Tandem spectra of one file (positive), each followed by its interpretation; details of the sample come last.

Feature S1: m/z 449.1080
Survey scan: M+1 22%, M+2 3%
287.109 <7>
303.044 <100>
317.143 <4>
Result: Tentative composition C21H21O11+. This scan alone may not settle the call. Some main peaks are unassigned, so the spectrum may be mixed. RT = 2452 s CE 35.

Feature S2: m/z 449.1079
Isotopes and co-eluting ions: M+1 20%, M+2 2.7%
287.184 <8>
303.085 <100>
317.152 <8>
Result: Tentative composition C21H21O11+. RT = 2453 s CE 35.
Annotated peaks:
303.085: C16H15O6+

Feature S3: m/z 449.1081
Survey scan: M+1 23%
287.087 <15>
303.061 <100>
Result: Tentative composition C21H21O11+. This scan alone may not settle the call. Some main peaks are unassigned, so the spectrum may be mixed. RT = 2426 s CE 35.

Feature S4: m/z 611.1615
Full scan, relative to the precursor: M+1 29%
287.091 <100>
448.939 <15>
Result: Tentative composition C27H31O16+. RT = 2083 s CE 35.
Annotated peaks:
287.091: C16H15O5+

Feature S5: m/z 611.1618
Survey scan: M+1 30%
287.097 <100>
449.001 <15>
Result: Tentative composition C27H31O16+. RT = 2088 s CE 35.
Annotated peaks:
287.097: C9H19O10+

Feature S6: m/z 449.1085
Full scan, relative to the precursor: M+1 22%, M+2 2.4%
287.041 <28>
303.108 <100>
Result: Tentative composition C21H21O11+. This scan alone may not settle the call. RT = 2425 s CE 35.

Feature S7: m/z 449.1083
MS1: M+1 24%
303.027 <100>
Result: Composition C21H21O11+; not identified further. This scan alone may not settle the call. RT = 2430 s CE 35.

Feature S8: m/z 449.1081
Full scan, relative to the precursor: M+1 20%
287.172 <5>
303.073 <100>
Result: Tentative composition C21H21O11+. This scan alone may not settle the call. RT = 2451 s CE 35.
Annotated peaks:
303.073: C12H15O9+

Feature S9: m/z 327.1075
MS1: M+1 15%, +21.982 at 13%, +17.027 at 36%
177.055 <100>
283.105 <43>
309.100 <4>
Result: Tentative composition C15H19O8+. RT = 2148 s CE 35.
Candidates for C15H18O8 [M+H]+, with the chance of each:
5-O-(trans-feruloyl)-arabinofuranose, COc1cc(C=CC(=O)OCC2OC(O)C(O)C2O)ccc1O, p=0.29
COc1cc(C=CC(=O)OC(C(O)C=O)C(O)CO)ccc1O, p=0.07
not listed, p=0.64
Annotated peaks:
177.055: C10H9O3+

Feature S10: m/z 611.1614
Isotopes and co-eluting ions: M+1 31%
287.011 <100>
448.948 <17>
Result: Tentative composition C27H31O16+. This scan alone may not settle the call. RT = 2084 s CE 35.

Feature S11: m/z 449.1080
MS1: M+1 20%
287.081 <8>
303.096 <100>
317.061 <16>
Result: Tentative composition C21H21O11+. This scan alone may not settle the call. Some main peaks are unassigned, so the spectrum may be mixed. RT = 2454 s CE 35.

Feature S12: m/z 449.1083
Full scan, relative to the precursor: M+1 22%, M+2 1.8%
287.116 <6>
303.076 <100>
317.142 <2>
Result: Tentative composition C21H21O11+. This scan alone may not settle the call. Some main peaks are unassigned, so the spectrum may be mixed. RT = 2451 s CE 35.

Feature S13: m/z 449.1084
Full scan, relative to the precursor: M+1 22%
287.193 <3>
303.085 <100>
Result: Tentative composition C21H21O11+. RT = 2448 s CE 35.
Annotated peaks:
303.085: C16H15O6+

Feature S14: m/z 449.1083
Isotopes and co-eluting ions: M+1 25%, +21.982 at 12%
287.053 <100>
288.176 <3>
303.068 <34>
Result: Tentative composition C21H21O11+. This scan alone may not settle the call. RT = 2423 s CE 35.
Annotated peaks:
287.053: C15H11O6+
303.068: C19H11O4+

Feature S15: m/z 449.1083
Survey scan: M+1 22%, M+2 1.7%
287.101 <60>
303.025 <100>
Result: Tentative composition C21H21O11+. This scan alone may not settle the call. Some main peaks are unassigned, so the spectrum may be mixed. RT = 2424 s CE 35.

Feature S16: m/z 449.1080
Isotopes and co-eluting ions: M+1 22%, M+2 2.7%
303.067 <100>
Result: Tentative composition C21H21O11+. This scan alone may not settle the call. RT = 2445 s CE 35.
Annotated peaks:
303.067: C19H11O4+

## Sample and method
Listed for the study as a whole: Lotus japonicus, blank sample
MS platform: LTQ-FT (Thermo Fisher Scientific)
Sample: organism: Lotus japonicus; tissue: flower; ecotype: MG-20
Data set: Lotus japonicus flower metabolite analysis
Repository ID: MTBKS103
